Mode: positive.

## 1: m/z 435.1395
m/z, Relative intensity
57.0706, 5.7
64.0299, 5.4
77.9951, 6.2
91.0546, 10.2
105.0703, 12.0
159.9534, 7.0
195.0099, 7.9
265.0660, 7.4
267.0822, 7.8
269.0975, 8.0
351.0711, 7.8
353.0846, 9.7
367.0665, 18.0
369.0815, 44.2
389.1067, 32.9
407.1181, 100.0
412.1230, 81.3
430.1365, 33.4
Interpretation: Fragments with one fitting formula: 105.0703 C8H9+, 91.0546 C7H7+. Retention 32.7 min.

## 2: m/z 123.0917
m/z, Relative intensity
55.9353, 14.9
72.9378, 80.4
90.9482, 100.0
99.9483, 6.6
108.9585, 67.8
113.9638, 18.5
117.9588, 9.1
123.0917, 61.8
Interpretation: Reads as inorganic or metal-containing ion. A better scan would help confirm this. (p = 0.78). Retention 32.6 min.

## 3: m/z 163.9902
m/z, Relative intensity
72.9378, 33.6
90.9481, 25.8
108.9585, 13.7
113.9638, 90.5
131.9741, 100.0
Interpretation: Reads as inorganic or metal-containing ion. (p = 0.80). Retention 32.6 min.

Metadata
MS platform: Q Exactive
Run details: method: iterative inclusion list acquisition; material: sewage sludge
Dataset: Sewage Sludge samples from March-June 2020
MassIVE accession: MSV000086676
